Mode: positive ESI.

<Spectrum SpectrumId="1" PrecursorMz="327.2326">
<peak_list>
  <Peak productMz="86.094" intensity="6"/>
  <Peak productMz="93.069" intensity="8"/>
  <Peak productMz="95.086" intensity="6" ann="C7H11+"/>
  <Peak productMz="97.099" intensity="6"/>
  <Peak productMz="102.944" intensity="5"/>
  <Peak productMz="104.064" intensity="5"/>
  <Peak productMz="105.066" intensity="5"/>
  <Peak productMz="109.101" intensity="14" ann="C8H13+"/>
  <Peak productMz="121.064" intensity="100" ann="C8H9O+"/>
  <Peak productMz="122.068" intensity="23"/>
  <Peak productMz="135.070" intensity="5"/>
  <Peak productMz="135.117" intensity="22" ann="C10H15+"/>
  <Peak productMz="147.079" intensity="9"/>
  <Peak productMz="147.115" intensity="7"/>
  <Peak productMz="158.107" intensity="6"/>
  <Peak productMz="159.082" intensity="5"/>
  <Peak productMz="176.032" intensity="5"/>
  <Peak productMz="196.058" intensity="5"/>
  <Peak productMz="201.040" intensity="5"/>
  <Peak productMz="207.170" intensity="7"/>
  <Peak productMz="226.212" intensity="5"/>
  <Peak productMz="249.182" intensity="8"/>
  <Peak productMz="255.886" intensity="7"/>
  <Peak productMz="265.109" intensity="5"/>
  <Peak productMz="269.195" intensity="9"/>
  <Peak productMz="277.286" intensity="5"/>
  <Peak productMz="282.285" intensity="5"/>
  <Peak productMz="283.153" intensity="7"/>
  <Peak productMz="283.685" intensity="5"/>
  <Peak productMz="289.150" intensity="8"/>
  <Peak productMz="303.164" intensity="6"/>
  <Peak productMz="304.161" intensity="5"/>
  <Peak productMz="307.225" intensity="5"/>
  <Peak productMz="309.219" intensity="23"/>
  <Peak productMz="325.206" intensity="5"/>
  <Peak productMz="327.231" intensity="17" ann="C22H31O2+ (precursor)"/>
</peak_list>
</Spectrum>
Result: The ion is C22H31O2+. This scan alone may not settle the call. Retention 5.8 min.
Structure candidates for C22H30O2 [M+H]+, most likely first: CC(C=O)C1CCC2C3CCC4=CC(=O)C=CC4(C)C3CCC12C (0.11); COc1ccc2c(c1)CCC1C2CCC2(C)C(O)C3(C)CCC12C3 (0.05); COc1ccc2c(c1)CCC1C2CCC2(C)C(=O)C(C)(C)CCC12 (0.05); COc1ccc2c(c1)CCC1C2CCC2(C)C(CC(C)=O)CCC12 (0.03); other (0.76)

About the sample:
Organism: Homo sapiens
Instrument: maXis
Study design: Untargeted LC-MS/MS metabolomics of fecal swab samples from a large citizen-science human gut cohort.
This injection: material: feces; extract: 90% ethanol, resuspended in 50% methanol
Study: AmericanGut3K dataset
Accession: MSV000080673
